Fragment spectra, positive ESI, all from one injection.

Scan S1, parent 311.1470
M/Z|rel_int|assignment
105.0338|57|C7H5O+
123.0820|8|
125.0592|7|C7H9O2+
149.0602|100|C9H9O2+
234.0853|8|
293.1328|7|
293.1839|9|
309.1302|10|
309.1664|6|
311.1456|19|C14H24NaO6+ precursor
Best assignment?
Tentative composition C14H24NaO6+. The call may need more than this one scan. Confidence 0.70. Retention time: 183 s.

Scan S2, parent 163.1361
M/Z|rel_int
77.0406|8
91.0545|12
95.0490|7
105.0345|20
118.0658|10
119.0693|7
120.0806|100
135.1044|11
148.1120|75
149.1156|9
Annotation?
Precursor loses C2H4 to 135.1044. Fragments with one fitting formula: 148.1120 C10H14N+, 120.0806 C8H10N+, 91.0545 C7H7+. Retention time: 184 s.

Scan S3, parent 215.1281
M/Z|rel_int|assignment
79.0542|23|C6H7+
81.0720|23|
91.0538|10|C7H7+
93.0705|12|C7H9+
95.0851|43|C7H11+
105.0709|29|C8H9+
123.0815|100|C8H11O+ (loss of C3H8O3)
124.0848|9|
133.1052|11|
151.0764|10|C9H11O2+ (loss of C2H8O2)
Annotation?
Tentative composition C11H19O4+. The call may need more than this one scan. Confidence 0.83. Retention time: 208 s.

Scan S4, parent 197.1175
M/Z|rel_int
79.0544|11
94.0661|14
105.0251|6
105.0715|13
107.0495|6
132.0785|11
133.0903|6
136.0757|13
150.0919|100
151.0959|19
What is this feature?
Ion formula C11H17O3+; adduct and structure open. This ion alone may not settle the call. Some main peaks are unassigned, so the spectrum may be mixed. Retention time: 210 s.

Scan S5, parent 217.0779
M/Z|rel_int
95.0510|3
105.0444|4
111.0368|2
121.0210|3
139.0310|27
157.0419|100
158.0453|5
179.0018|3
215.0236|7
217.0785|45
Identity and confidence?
Ion formula C13H14OP+; adduct and structure open. Some main peaks are unassigned, so the spectrum may be mixed. Retention time: 234 s.

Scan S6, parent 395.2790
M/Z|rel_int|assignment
109.0655|53|C7H9O+
123.0813|51|C8H11O+
125.0965|100|C8H13O+
135.0812|48|C9H11O+
151.1120|46|C10H15O+
165.1284|56|C11H17O+
205.1213|49|
209.1188|59|
393.2258|60|
393.2625|56|
Identity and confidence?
Tentative composition C23H39O5+. Confidence 0.66. Retention time: 312 s.

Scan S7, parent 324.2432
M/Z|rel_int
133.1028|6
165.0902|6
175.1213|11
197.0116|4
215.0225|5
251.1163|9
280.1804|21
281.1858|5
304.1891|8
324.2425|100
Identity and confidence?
Likely 4-[4-(diethylamino)benzenecarboximidoyl]-N,N-diethylaniline, CCN(CC)c1ccc(C(=N)c2ccc(N(CC)CC)cc2)cc1 (C21H29N3, [M+H]+). Retention time: 339 s.

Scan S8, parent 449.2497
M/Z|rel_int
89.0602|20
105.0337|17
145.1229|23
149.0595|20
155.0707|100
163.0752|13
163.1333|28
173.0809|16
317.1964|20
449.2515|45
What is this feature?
Ranked ion formulas (unconfirmed): C20H37N2O9+ 0.24. Fragments with one fitting formula: 163.1333 C8H19O3+, 155.0707 C8H11O3+, 145.1229 C8H17O2+, 89.0602 C4H9O2+. Retention time: 401 s.

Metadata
Species: Homo sapiens
Mass spectrometer: maXis
Preparation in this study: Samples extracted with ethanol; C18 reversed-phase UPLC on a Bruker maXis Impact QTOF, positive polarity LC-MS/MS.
Clinical group: healthy late preterm infant
Material: oral cavity swab
Method: C18 RP-UPLC maXis Impact positive mode
